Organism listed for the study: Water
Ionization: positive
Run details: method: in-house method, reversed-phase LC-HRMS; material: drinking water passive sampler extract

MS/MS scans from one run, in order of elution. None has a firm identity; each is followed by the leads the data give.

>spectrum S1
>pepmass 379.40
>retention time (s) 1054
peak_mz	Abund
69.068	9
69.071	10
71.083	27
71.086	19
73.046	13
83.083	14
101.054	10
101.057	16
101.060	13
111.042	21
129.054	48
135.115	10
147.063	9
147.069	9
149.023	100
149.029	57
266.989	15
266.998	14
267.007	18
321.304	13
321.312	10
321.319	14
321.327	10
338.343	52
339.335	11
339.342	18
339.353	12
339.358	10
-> By mass alone: 129.054 C6H9O3+, 101.060 C5H9O2+, 71.086 C5H11+. No formula scored well. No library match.

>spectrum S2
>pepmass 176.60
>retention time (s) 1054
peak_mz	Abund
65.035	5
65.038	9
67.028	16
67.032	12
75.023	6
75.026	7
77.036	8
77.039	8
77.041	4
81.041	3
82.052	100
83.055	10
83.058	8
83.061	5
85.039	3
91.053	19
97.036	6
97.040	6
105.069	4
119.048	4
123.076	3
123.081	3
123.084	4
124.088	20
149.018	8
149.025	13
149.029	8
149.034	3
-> No formula scored well. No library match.

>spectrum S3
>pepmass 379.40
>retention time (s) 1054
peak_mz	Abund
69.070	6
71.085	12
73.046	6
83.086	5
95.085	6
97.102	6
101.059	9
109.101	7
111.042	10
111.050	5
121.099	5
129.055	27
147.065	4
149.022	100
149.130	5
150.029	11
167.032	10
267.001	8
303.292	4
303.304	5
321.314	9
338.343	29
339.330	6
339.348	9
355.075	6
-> By mass alone: 129.055 C6H9O3+, 109.101 C8H13+, 83.086 C6H11+. No formula scored well. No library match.

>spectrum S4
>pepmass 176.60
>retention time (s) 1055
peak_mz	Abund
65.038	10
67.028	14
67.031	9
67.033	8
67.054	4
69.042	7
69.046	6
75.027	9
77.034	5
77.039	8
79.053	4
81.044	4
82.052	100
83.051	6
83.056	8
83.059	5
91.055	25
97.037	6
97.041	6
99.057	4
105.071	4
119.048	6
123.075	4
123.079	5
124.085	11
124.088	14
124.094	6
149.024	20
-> No formula scored well. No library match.

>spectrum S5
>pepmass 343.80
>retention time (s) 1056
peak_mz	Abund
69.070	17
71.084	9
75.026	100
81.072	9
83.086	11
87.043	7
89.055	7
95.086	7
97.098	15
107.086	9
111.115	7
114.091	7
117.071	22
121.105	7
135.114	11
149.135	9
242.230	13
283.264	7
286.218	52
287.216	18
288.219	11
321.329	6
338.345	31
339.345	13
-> By mass alone: 107.086 C8H11+, 83.086 C6H11+. No formula scored well. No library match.

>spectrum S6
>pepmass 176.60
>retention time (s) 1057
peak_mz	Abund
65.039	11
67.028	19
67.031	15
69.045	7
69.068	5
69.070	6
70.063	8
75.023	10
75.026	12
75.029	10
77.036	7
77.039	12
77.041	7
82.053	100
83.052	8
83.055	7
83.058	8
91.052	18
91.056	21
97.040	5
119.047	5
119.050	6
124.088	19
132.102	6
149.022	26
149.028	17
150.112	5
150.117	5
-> No formula scored well. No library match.

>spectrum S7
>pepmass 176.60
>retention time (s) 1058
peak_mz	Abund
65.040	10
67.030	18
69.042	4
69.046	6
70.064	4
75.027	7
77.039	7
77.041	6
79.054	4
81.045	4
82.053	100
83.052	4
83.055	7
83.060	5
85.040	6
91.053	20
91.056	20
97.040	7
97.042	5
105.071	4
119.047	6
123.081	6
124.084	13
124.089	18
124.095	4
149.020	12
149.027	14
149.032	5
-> No formula scored well. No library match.

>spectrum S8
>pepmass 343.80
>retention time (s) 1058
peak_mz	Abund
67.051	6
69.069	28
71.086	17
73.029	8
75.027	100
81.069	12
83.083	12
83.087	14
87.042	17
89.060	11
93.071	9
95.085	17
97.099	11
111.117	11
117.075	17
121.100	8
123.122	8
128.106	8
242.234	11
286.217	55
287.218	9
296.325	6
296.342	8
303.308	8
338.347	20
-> By mass alone: 111.117 C8H15+, 89.060 C4H9O2+, 71.086 C5H11+. No formula scored well. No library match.

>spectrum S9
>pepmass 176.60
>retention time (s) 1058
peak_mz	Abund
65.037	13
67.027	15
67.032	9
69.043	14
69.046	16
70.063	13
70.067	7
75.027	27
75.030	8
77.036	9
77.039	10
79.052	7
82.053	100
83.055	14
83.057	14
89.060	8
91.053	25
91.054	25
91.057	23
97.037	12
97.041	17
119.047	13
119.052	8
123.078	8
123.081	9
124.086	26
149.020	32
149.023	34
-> No formula scored well. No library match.

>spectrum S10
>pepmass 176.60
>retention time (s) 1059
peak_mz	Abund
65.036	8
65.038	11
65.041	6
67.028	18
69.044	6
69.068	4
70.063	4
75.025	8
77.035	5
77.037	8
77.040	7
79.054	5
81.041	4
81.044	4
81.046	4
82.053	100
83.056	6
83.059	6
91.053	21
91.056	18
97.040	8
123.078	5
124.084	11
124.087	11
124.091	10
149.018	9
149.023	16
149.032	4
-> No formula scored well. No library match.

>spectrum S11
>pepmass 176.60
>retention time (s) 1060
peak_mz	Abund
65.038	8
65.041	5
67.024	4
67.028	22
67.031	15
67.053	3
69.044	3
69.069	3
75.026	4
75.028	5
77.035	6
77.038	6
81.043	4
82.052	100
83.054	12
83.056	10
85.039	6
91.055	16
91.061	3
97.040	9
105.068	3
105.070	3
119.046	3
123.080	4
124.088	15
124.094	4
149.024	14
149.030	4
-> No formula scored well. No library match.

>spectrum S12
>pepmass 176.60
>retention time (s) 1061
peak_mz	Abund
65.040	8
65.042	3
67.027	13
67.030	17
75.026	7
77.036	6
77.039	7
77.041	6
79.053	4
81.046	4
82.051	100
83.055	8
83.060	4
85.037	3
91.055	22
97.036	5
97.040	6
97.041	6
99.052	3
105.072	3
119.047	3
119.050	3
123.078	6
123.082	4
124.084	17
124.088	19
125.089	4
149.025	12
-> No formula scored well. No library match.

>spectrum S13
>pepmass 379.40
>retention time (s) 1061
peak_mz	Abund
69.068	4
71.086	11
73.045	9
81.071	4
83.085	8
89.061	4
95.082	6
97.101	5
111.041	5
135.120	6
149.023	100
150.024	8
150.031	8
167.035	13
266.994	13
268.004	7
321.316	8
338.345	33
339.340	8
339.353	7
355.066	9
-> By mass alone: 97.101 C7H13+, 71.086 C5H11+. No formula scored well. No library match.

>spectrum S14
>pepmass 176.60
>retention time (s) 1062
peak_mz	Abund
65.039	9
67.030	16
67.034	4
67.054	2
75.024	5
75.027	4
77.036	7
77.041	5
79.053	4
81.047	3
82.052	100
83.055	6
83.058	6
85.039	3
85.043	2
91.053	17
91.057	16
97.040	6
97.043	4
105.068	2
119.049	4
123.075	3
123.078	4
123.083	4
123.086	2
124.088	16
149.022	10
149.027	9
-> No formula scored well. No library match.

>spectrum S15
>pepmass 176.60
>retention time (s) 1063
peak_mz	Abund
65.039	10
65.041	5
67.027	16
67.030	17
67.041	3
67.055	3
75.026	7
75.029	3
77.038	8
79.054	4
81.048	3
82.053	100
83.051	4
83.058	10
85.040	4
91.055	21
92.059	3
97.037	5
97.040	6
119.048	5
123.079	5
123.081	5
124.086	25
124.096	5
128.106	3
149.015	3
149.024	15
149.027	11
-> No formula scored well. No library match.

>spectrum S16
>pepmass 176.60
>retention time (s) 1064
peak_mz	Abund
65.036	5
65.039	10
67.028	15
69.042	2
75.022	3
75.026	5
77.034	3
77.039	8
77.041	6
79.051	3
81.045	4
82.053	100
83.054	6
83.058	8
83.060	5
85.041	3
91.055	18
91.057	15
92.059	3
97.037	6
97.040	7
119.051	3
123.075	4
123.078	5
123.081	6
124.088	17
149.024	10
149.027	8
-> No formula scored well. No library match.

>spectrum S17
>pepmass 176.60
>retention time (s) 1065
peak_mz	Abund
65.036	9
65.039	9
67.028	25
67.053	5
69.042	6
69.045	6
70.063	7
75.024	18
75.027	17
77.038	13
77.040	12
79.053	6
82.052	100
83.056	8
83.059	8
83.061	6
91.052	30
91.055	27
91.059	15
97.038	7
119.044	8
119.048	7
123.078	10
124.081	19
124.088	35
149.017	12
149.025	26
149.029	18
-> No formula scored well. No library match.

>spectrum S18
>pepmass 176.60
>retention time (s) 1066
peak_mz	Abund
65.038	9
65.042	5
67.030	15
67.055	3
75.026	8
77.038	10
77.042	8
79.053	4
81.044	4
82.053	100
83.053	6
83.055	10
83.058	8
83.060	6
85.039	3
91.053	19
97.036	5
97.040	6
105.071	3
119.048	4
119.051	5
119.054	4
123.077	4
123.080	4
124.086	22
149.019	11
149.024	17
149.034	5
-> No formula scored well. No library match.

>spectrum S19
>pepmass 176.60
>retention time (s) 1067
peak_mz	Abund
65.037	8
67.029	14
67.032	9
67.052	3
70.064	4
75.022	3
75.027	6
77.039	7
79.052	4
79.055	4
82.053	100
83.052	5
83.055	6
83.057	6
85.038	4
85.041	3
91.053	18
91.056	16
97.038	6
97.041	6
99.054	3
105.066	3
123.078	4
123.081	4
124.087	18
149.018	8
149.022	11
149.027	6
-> No formula scored well. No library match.
